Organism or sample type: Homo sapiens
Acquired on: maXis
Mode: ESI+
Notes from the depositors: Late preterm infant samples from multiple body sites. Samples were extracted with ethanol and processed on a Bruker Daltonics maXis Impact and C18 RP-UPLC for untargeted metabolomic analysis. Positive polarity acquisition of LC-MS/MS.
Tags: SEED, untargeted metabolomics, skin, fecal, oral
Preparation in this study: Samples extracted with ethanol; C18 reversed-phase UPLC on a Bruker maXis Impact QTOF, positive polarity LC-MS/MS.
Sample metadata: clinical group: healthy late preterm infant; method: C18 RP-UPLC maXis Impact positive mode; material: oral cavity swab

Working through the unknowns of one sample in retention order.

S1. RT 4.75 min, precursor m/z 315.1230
m/z: 150.063 rel: 0.10
m/z: 149.060 rel: 1.00 assignment: C9H9O2+
m/z: 106.038 rel: 0.03
m/z: 105.034 rel: 0.33 assignment: C7H5O+
Interpretation: [M+H]+ of C18H18O5; best candidate, uncertain: Diethylene glycol dibenzoate, O=C(OCCOCCOC(=O)c1ccccc1)c1ccccc1.
Possible structures for C18H18O5 [M+H]+ (probability): 56% Diethylene glycol dibenzoate, O=C(OCCOCCOC(=O)c1ccccc1)c1ccccc1; 44% none of these

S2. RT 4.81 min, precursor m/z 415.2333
m/z: 415.234 rel: 0.31 assignment: precursor
m/z: 261.110 rel: 0.10
m/z: 227.129 rel: 0.26 assignment: C12H19O4+
m/z: 189.112 rel: 0.40 assignment: C9H17O4+
m/z: 171.103 rel: 0.35 assignment: C9H15O3+
m/z: 153.092 rel: 0.10 assignment: C9H13O2+
m/z: 149.061 rel: 0.21
m/z: 143.106 rel: 0.09 assignment: C8H15O2+
m/z: 135.080 rel: 0.17 assignment: C9H11O+
m/z: 126.099 rel: 0.11
m/z: 125.096 rel: 1.00 assignment: C8H13O+
m/z: 107.085 rel: 0.16 assignment: C8H11+
m/z: 97.101 rel: 0.63 assignment: C7H13+
m/z: 83.087 rel: 0.19 assignment: C6H11+
Interpretation: Tentative composition C21H35O8+.

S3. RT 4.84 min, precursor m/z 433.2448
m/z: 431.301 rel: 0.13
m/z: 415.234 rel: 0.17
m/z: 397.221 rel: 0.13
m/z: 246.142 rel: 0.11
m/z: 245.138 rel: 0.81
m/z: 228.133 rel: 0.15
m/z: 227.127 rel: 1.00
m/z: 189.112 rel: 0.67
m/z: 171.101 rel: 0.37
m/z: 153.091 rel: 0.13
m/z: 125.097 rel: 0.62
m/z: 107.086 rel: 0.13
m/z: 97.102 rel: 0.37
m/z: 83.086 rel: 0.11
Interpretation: Reads as magnesium adduct ion (MgC18H39N3O5S+).

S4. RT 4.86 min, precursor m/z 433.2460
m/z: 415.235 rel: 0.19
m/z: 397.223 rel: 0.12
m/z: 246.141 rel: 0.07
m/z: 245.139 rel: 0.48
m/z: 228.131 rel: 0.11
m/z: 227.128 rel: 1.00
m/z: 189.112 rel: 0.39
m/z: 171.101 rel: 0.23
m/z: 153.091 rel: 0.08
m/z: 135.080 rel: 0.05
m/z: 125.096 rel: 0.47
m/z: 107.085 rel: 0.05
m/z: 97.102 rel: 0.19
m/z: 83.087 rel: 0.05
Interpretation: Reads as magnesium adduct ion (MgC18H39N3O5S+).

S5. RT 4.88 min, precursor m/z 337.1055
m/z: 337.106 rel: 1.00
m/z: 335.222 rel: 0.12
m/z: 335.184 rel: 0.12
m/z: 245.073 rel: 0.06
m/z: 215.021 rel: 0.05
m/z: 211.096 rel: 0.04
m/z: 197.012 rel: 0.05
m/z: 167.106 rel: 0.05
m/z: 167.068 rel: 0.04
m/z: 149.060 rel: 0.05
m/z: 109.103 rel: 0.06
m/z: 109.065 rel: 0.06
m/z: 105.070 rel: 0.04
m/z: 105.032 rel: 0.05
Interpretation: Tentative composition C18H18NaO5+. This scan alone may not settle the call.

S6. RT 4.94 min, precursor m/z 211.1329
m/z: 149.059 rel: 0.59 assignment: C9H9O2+
m/z: 133.102 rel: 0.03
m/z: 119.087 rel: 0.03
m/z: 106.037 rel: 0.06
m/z: 105.071 rel: 0.05 assignment: C8H9+
m/z: 105.034 rel: 1.00 assignment: C7H5O+
m/z: 105.002 rel: 0.03
m/z: 95.051 rel: 0.13 assignment: C6H7O+
m/z: 81.072 rel: 0.04
m/z: 79.053 rel: 0.04
m/z: 77.044 rel: 0.04
Interpretation: C12H19O3+; most likely C12H18O3 as [M+H]+. No structure assigned. This scan alone may not settle the call.

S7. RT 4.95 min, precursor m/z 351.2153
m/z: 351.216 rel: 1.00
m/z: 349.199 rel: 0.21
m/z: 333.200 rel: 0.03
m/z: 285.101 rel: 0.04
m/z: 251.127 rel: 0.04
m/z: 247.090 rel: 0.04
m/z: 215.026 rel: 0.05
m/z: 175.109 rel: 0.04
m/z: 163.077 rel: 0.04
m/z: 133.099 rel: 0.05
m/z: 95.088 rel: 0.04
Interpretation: Ion formula C20H31O5+; adduct and structure open. This scan alone may not settle the call.

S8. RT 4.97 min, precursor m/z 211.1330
m/z: 150.064 rel: 0.04
m/z: 149.060 rel: 0.52 assignment: C9H9O2+
m/z: 133.100 rel: 0.03
m/z: 119.086 rel: 0.07 assignment: C9H11+
m/z: 106.037 rel: 0.07
m/z: 105.069 rel: 0.05 assignment: C8H9+
m/z: 105.034 rel: 1.00 assignment: C7H5O+
m/z: 95.050 rel: 0.19 assignment: C6H7O+
m/z: 93.071 rel: 0.04 assignment: C7H9+
m/z: 91.056 rel: 0.09 assignment: C7H7+
m/z: 77.040 rel: 0.06 assignment: C6H5+
Interpretation: C12H19O3+; most likely C12H18O3 as [M+H]+. No structure assigned. This scan alone may not settle the call.

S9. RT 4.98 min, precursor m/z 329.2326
m/z: 293.210 rel: 0.10 assignment: C18H29O3+
m/z: 211.134 rel: 0.19 assignment: C12H19O3+
m/z: 193.124 rel: 0.16
m/z: 149.060 rel: 1.00 assignment: C9H9O2+
m/z: 147.116 rel: 0.05 assignment: C11H15+
m/z: 139.112 rel: 0.07 assignment: C9H15O+
m/z: 133.101 rel: 0.06 assignment: C10H13+
m/z: 121.102 rel: 0.05 assignment: C9H13+
m/z: 107.085 rel: 0.05 assignment: C8H11+
m/z: 105.034 rel: 0.23 assignment: C7H5O+
m/z: 97.102 rel: 0.04 assignment: C7H13+
m/z: 95.087 rel: 0.06 assignment: C7H11+
m/z: 93.071 rel: 0.06 assignment: C7H9+
m/z: 81.071 rel: 0.05 assignment: C6H9+
Interpretation: A weak lead: FA 18:2;O3, C18H32O5, [M+H]+.

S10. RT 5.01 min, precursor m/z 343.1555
m/z: 293.209 rel: 0.05
m/z: 285.099 rel: 0.04
m/z: 247.084 rel: 0.04
m/z: 211.133 rel: 0.04 assignment: C12H19O3+
m/z: 193.120 rel: 0.07 assignment: C12H17O2+
m/z: 179.067 rel: 0.07
m/z: 164.080 rel: 0.12
m/z: 163.075 rel: 0.92 assignment: C10H11O2+
m/z: 151.114 rel: 0.04
m/z: 149.060 rel: 0.12 assignment: C9H9O2+
m/z: 145.101 rel: 0.04 assignment: C11H13+
m/z: 135.045 rel: 0.11 assignment: C8H7O2+
m/z: 106.037 rel: 0.07
m/z: 105.034 rel: 1.00 assignment: C7H5O+
Interpretation: C20H23O5+; most likely C20H22O5 as [M+H]+. No structure assigned.
Possible structures for C20H22O5 [M+H]+ (probability): 30% Di(propylene glycol) dibenzoate, CC(COCC(C)OC(=O)c1ccccc1)OC(=O)c1ccccc1; 16% 2-(2-benzoyloxypropoxy)propyl benzoate, CC(COC(=O)c1ccccc1)OCC(C)OC(=O)c1ccccc1; 12% 3-(3-benzoyloxypropoxy)propyl benzoate, O=C(OCCCOCCCOC(=O)c1ccccc1)c1ccccc1; 8% 2-(1-benzoyloxypropan-2-yloxy)propyl benzoate, CC(COC(=O)c1ccccc1)OC(C)COC(=O)c1ccccc1; 34% none of these

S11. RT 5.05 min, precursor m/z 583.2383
m/z: 583.237 rel: 1.00 assignment: precursor
m/z: 580.354 rel: 0.07
m/z: 524.221 rel: 0.19
m/z: 523.217 rel: 0.67
m/z: 464.200 rel: 0.09
m/z: 463.195 rel: 0.38
m/z: 403.173 rel: 0.28 assignment: C20H28NaO7+
m/z: 343.154 rel: 0.14 assignment: C18H24NaO5+
m/z: 283.134 rel: 0.09 assignment: C18H19O3+
m/z: 267.154 rel: 0.10 assignment: C13H24NaO4+
m/z: 261.114 rel: 0.07 assignment: C15H17O4+
m/z: 201.127 rel: 0.25 assignment: C14H17O+
m/z: 159.117 rel: 0.09 assignment: C12H15+
m/z: 143.086 rel: 0.17 assignment: C11H11+
Interpretation: C26H40NaO13+; most likely C26H40O13 as [M+Na]+. No structure assigned. This scan alone may not settle the call.

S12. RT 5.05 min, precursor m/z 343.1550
m/z: 341.226 rel: 0.03
m/z: 287.118 rel: 0.03
m/z: 229.074 rel: 0.04
m/z: 164.077 rel: 0.08
m/z: 163.075 rel: 1.00 assignment: C10H11O2+
m/z: 155.108 rel: 0.03
m/z: 149.059 rel: 0.14 assignment: C9H9O2+
m/z: 131.086 rel: 0.03
m/z: 109.100 rel: 0.03
m/z: 106.039 rel: 0.06
m/z: 105.034 rel: 0.92 assignment: C7H5O+
m/z: 95.087 rel: 0.03
m/z: 95.049 rel: 0.04
m/z: 81.071 rel: 0.03
Interpretation: [M+H]+ of C20H22O5; best candidate, uncertain: Di(propylene glycol) dibenzoate, CC(COCC(C)OC(=O)c1ccccc1)OC(=O)c1ccccc1.
Possible structures for C20H22O5 [M+H]+ (probability): 59% Di(propylene glycol) dibenzoate, CC(COCC(C)OC(=O)c1ccccc1)OC(=O)c1ccccc1; 11% 2-(2-benzoyloxypropoxy)propyl benzoate, CC(COC(=O)c1ccccc1)OCC(C)OC(=O)c1ccccc1; 10% 3-(3-benzoyloxypropoxy)propyl benzoate, O=C(OCCCOCCCOC(=O)c1ccccc1)c1ccccc1; 9% 2-(1-benzoyloxypropan-2-yloxy)propyl benzoate, CC(COC(=O)c1ccccc1)OC(C)COC(=O)c1ccccc1; 11% none of these

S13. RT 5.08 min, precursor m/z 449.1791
m/z: 449.180 rel: 1.00 assignment: precursor
m/z: 447.273 rel: 0.09
m/z: 447.238 rel: 0.10
m/z: 334.095 rel: 0.03
m/z: 333.095 rel: 0.20 assignment: C15H18NaO7+
m/z: 271.205 rel: 0.04
m/z: 245.137 rel: 0.04
m/z: 233.078 rel: 0.03
m/z: 229.067 rel: 0.04
m/z: 227.126 rel: 0.03
m/z: 193.118 rel: 0.03 assignment: C10H18NaO2+
m/z: 149.063 rel: 0.04
m/z: 125.097 rel: 0.06 assignment: C8H13O+
m/z: 83.086 rel: 0.03 assignment: C6H11+
Interpretation: Tentative composition C21H30NaO9+. This scan alone may not settle the call.

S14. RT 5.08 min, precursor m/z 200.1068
m/z: 200.107 rel: 0.33 assignment: precursor
m/z: 185.084 rel: 0.07
m/z: 167.072 rel: 0.03
m/z: 165.068 rel: 0.04
m/z: 110.057 rel: 0.05
m/z: 109.053 rel: 1.00
m/z: 108.045 rel: 0.16 assignment: C6H6NO+
m/z: 107.073 rel: 0.15
m/z: 106.066 rel: 0.19 assignment: C7H8N+
m/z: 81.034 rel: 0.03
m/z: 80.051 rel: 0.04 assignment: C5H6N+
Interpretation: [M+H]+ of C13H13NO; a weak lead is 3-(4-methylanilino)phenol, Cc1ccc(Nc2cccc(O)c2)cc1 or something close to it.

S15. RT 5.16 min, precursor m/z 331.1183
m/z: 166.059 rel: 0.02
m/z: 165.055 rel: 0.47 assignment: C9H9O3+
m/z: 150.064 rel: 0.10
m/z: 149.060 rel: 1.00 assignment: C9H9O2+
m/z: 122.033 rel: 0.03
m/z: 121.028 rel: 0.39 assignment: C7H5O2+
m/z: 105.034 rel: 0.22 assignment: C7H5O+
Interpretation: C18H19O6+; most likely C18H18O6 as [M+H]+. No structure assigned. Likely class: Benzene and substituted derivatives. This scan alone may not settle the call.
Possible structures for C18H18O6 [M+H]+ (probability): 15% O=C(OCCOCCOC(=O)c1ccc(O)cc1)c1ccccc1 (in silico); 6% O=C(OCCOCCOC(=O)c1ccccc1O)c1ccccc1 (in silico); 79% none of these

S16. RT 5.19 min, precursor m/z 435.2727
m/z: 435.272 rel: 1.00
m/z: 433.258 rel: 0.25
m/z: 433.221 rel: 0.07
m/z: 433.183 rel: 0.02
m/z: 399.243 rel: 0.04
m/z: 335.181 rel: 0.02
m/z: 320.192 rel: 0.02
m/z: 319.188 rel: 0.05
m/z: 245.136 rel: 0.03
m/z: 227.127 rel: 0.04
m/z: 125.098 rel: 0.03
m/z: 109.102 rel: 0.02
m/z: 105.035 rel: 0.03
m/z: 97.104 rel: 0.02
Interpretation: Tentative composition C25H39O6+. Another ion of the same compound would help confirm this.

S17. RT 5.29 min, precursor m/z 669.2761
m/z: 669.274 rel: 1.00 assignment: precursor
m/z: 610.256 rel: 0.15
m/z: 609.253 rel: 0.58
m/z: 550.233 rel: 0.08
m/z: 549.233 rel: 0.28
m/z: 489.208 rel: 0.16 assignment: C24H34NaO9+
m/z: 429.191 rel: 0.10
m/z: 369.170 rel: 0.08 assignment: C20H26NaO5+
m/z: 353.197 rel: 0.05 assignment: C19H29O6+
m/z: 353.101 rel: 0.11
m/z: 337.105 rel: 0.17
m/z: 287.165 rel: 0.06 assignment: C18H23O3+
m/z: 227.144 rel: 0.19 assignment: C16H19O+
m/z: 169.101 rel: 0.11 assignment: C13H13+
Interpretation: Tentative composition C30H46NaO15+. This scan alone may not settle the call.

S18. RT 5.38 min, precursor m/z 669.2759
m/z: 669.275 rel: 1.00 assignment: precursor
m/z: 667.335 rel: 0.08
m/z: 610.257 rel: 0.24
m/z: 609.253 rel: 0.56
m/z: 550.237 rel: 0.08
m/z: 549.232 rel: 0.27
m/z: 489.215 rel: 0.21 assignment: C19H37O14+
m/z: 429.192 rel: 0.07 assignment: C17H33O12+
m/z: 353.228 rel: 0.12
m/z: 353.200 rel: 0.09
m/z: 337.106 rel: 0.14
m/z: 287.165 rel: 0.07 assignment: C18H23O3+
m/z: 227.142 rel: 0.15
m/z: 169.101 rel: 0.07 assignment: C13H13+
Interpretation: C30H46NaO15+; most likely C30H46O15 as [M+Na]+. No structure assigned. This scan alone may not settle the call.

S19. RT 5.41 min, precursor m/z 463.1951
m/z: 463.195 rel: 1.00 assignment: precursor
m/z: 461.290 rel: 0.06
m/z: 461.178 rel: 0.03
m/z: 460.328 rel: 0.05
m/z: 443.273 rel: 0.03
m/z: 347.107 rel: 0.09 assignment: C16H20NaO7+
m/z: 341.158 rel: 0.09
m/z: 247.085 rel: 0.03
m/z: 243.083 rel: 0.10
m/z: 149.061 rel: 0.04 assignment: C9H9O2+
m/z: 135.114 rel: 0.03
m/z: 125.097 rel: 0.04 assignment: C8H13O+
m/z: 123.079 rel: 0.03
m/z: 105.033 rel: 0.03 assignment: C7H5O+
Interpretation: Tentative composition C22H32NaO9+. This scan alone may not settle the call.

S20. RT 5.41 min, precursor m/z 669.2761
m/z: 669.276 rel: 1.00 assignment: precursor
m/z: 667.327 rel: 0.07
m/z: 610.260 rel: 0.20
m/z: 609.255 rel: 0.53
m/z: 550.237 rel: 0.12
m/z: 549.233 rel: 0.36
m/z: 489.208 rel: 0.17 assignment: C24H34NaO9+
m/z: 429.187 rel: 0.09 assignment: C22H30NaO7+
m/z: 371.212 rel: 0.18
m/z: 355.247 rel: 0.08
m/z: 353.230 rel: 0.14
m/z: 353.203 rel: 0.10
m/z: 337.103 rel: 0.09
m/z: 227.142 rel: 0.11
Interpretation: C30H46NaO15+; most likely C30H46O15 as [M+Na]+. No structure assigned.

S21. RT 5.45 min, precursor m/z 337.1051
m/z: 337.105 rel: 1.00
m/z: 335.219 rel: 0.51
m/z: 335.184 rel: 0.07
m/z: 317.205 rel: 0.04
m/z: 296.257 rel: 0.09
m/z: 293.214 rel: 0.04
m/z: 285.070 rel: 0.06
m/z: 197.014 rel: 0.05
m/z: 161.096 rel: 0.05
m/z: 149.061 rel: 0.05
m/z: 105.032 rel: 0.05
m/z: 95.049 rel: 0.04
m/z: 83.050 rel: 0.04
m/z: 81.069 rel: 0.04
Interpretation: Tentative composition C18H18NaO5+. This scan alone may not settle the call.

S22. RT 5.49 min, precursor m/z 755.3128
m/z: 755.312 rel: 1.00 assignment: precursor
m/z: 697.301 rel: 0.05
m/z: 696.294 rel: 0.13
m/z: 695.290 rel: 0.40
m/z: 636.272 rel: 0.07
m/z: 635.270 rel: 0.14
m/z: 575.243 rel: 0.09 assignment: C28H40NaO11+
m/z: 515.223 rel: 0.05 assignment: C26H36NaO9+
m/z: 455.201 rel: 0.04 assignment: C24H32NaO7+
m/z: 395.181 rel: 0.03
m/z: 314.185 rel: 0.02
m/z: 313.179 rel: 0.06
m/z: 253.158 rel: 0.08
m/z: 195.114 rel: 0.04
Interpretation: Tentative composition C34H52NaO17+.

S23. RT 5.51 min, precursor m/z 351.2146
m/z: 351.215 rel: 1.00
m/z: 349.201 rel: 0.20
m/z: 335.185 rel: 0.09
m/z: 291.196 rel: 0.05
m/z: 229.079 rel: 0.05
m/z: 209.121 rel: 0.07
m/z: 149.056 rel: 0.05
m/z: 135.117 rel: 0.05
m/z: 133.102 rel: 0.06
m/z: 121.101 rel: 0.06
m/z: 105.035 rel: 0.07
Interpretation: Tentative composition C20H31O5+. This scan alone may not settle the call.

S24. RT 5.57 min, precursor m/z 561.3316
m/z: 559.327 rel: 1.00
m/z: 373.221 rel: 0.26 assignment: C19H33O7+
m/z: 371.208 rel: 0.28 assignment: C19H31O7+
m/z: 369.194 rel: 0.21
m/z: 355.211 rel: 0.24 assignment: C19H31O6+
m/z: 351.216 rel: 0.27 assignment: C20H31O5+
m/z: 307.095 rel: 0.49 assignment: C19H15O4+
m/z: 227.128 rel: 0.49 assignment: C12H19O4+
m/z: 213.112 rel: 0.38 assignment: C11H17O4+
m/z: 193.121 rel: 0.20 assignment: C12H17O2+
m/z: 189.111 rel: 0.43 assignment: C9H17O4+
m/z: 171.103 rel: 0.40 assignment: C9H15O3+
m/z: 157.086 rel: 0.33 assignment: C8H13O3+
m/z: 125.098 rel: 0.51
Interpretation: Tentative composition C28H49O11+. This scan alone may not settle the call.

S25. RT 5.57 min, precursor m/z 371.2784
m/z: 371.276 rel: 1.00 assignment: precursor
m/z: 369.260 rel: 0.15
m/z: 353.203 rel: 0.04
m/z: 179.001 rel: 0.04
m/z: 149.061 rel: 0.21 assignment: C9H9O2+
m/z: 147.043 rel: 0.24 assignment: C9H7O2+
m/z: 121.100 rel: 0.07 assignment: C9H13+
m/z: 105.070 rel: 0.06 assignment: C8H9+
m/z: 105.033 rel: 0.06 assignment: C7H5O+
Interpretation: Tentative composition C21H39O5+. This scan alone may not settle the call.

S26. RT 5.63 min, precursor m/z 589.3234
m/z: 571.312 rel: 0.19 assignment: C29H47O11+
m/z: 553.299 rel: 0.19 assignment: C29H45O10+
m/z: 415.234 rel: 0.27 assignment: C21H35O8+
m/z: 402.218 rel: 0.14
m/z: 401.219 rel: 0.59 assignment: C20H33O8+
m/z: 397.223 rel: 0.26 assignment: C21H33O7+
m/z: 383.206 rel: 0.47 assignment: C20H31O7+
m/z: 227.127 rel: 1.00 assignment: C12H19O4+
m/z: 213.111 rel: 0.45 assignment: C11H17O4+
m/z: 189.112 rel: 0.42 assignment: C9H17O4+
m/z: 175.096 rel: 0.17 assignment: C8H15O4+
m/z: 171.101 rel: 0.29 assignment: C9H15O3+
m/z: 157.086 rel: 0.21 assignment: C8H13O3+
m/z: 125.096 rel: 0.36 assignment: C8H13O+
Interpretation: Tentative composition C29H49O12+. Another ion of the same compound would help confirm this.

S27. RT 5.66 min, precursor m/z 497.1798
m/z: 497.178 rel: 1.00 assignment: precursor
m/z: 495.289 rel: 0.01
m/z: 382.097 rel: 0.06
m/z: 381.095 rel: 0.21 assignment: C19H18NaO7+
m/z: 381.029 rel: 0.01
m/z: 375.142 rel: 0.01
m/z: 283.175 rel: 0.01
m/z: 261.110 rel: 0.03
m/z: 234.082 rel: 0.03
m/z: 233.078 rel: 0.21
m/z: 165.130 rel: 0.01
m/z: 155.107 rel: 0.01 assignment: C9H15O2+
m/z: 133.086 rel: 0.01 assignment: C6H13O3+
m/z: 89.059 rel: 0.01 assignment: C4H9O2+
Interpretation: C25H30NaO9+; most likely C25H30O9 as [M+Na]+. No structure assigned. Likely class: Benzene and substituted derivatives.

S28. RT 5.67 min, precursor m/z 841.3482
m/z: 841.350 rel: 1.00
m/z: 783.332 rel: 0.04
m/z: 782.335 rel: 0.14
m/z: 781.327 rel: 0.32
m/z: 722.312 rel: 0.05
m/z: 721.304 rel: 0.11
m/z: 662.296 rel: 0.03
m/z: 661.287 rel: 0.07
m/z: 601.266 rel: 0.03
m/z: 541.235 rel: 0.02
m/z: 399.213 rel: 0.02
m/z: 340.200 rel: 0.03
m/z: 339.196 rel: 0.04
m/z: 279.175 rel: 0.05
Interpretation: Precursor loses C2H4O2 to 781.327, C6H12O6 to 661.287. No formula scored well. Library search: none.

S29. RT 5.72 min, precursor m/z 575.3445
m/z: 557.333 rel: 0.26 assignment: C29H49O10+
m/z: 539.325 rel: 0.20 assignment: C29H47O9+
m/z: 415.234 rel: 0.36 assignment: C21H35O8+
m/z: 387.238 rel: 0.75 assignment: C20H35O7+
m/z: 369.227 rel: 0.51 assignment: C20H33O6+
m/z: 337.105 rel: 0.74
m/z: 261.110 rel: 0.51 assignment: C15H17O4+
m/z: 245.137 rel: 0.46 assignment: C12H21O5+
m/z: 227.127 rel: 1.00 assignment: C12H19O4+
m/z: 189.112 rel: 0.96 assignment: C9H17O4+
m/z: 171.102 rel: 0.49 assignment: C9H15O3+
m/z: 143.107 rel: 0.20 assignment: C8H15O2+
m/z: 125.096 rel: 0.74 assignment: C8H13O+
m/z: 97.101 rel: 0.27 assignment: C7H13+
Interpretation: Tentative composition C29H51O11+.
